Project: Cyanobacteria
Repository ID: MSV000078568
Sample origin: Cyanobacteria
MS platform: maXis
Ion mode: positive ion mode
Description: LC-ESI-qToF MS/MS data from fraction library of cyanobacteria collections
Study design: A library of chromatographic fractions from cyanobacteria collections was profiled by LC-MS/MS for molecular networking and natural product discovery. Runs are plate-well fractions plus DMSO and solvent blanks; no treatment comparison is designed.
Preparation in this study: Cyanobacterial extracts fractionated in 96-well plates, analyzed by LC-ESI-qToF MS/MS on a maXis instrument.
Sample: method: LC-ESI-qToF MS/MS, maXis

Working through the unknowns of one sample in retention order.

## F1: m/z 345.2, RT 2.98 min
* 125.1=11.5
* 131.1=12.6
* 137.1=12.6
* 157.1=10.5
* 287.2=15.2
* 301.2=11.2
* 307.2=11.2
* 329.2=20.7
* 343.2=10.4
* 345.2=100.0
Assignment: Ion formula probably C20H25O5+.

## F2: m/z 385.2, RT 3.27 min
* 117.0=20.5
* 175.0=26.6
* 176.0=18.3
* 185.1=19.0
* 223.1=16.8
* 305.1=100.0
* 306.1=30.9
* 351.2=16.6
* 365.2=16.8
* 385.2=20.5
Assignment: Ion formula probably C20H26NaO6+.

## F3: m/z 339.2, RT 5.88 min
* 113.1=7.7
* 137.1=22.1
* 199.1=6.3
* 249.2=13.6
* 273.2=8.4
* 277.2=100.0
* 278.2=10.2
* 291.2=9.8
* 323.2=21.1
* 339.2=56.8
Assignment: Ion formula probably C20H28NaO3+. This ion alone may not settle the call.

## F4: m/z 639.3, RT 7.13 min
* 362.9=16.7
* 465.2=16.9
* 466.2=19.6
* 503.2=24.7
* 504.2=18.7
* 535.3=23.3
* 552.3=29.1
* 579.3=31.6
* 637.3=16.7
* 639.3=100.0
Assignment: Ion formula probably C36H39N4O7+. This spectrum alone may not be enough to confirm it.

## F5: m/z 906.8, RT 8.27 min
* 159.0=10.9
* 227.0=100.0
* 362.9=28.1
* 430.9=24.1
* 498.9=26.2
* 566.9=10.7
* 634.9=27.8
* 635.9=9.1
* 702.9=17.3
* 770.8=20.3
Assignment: Likely salt cluster ion: C13H13O26Na14+.

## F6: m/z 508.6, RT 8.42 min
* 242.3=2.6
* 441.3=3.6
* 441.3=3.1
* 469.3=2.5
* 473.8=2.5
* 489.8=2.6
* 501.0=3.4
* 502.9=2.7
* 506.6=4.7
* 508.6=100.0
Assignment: Ion formula probably C35H74N+.

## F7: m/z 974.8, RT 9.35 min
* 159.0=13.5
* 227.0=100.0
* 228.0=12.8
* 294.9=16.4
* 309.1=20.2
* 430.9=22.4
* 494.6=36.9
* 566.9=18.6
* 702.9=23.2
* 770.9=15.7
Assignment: Ion formula probably C63H108NO6+.

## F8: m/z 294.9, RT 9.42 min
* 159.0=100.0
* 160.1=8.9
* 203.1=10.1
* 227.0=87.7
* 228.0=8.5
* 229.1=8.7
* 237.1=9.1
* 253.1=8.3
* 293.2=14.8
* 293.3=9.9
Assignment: Reads as inorganic or metal-containing ion.

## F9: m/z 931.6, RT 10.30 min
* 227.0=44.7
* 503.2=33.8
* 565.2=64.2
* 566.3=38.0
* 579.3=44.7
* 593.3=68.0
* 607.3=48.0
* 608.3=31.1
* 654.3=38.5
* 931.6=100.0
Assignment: Ion formula probably C57H79N4O7+.
Structure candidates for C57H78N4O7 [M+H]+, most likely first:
- C=Cc1c(C)c2cc3nc(c4c5nc(cc6[nH]c(cc1[nH]2)c(C)c6CC)C(C)=C5C(=O)OC4(OCC)C(=O)OC)C(CCC(=O)OCC=C(C)CCCC(C)CCCC(C)CCCC(C)C)C3C: 29%
- porphyrinolactone, C=Cc1c(C)c2cc3nc(c4c5[nH]c(cc6nc(cc1[nH]2)C(C)=C6CC)c(C)c5C(=O)OC4(OCC)C(=O)OC)C(CCC(=O)OCC=C(C)CCCC(C)CCCC(C)CCCC(C)C)C3C: 3%
- something else: 68%
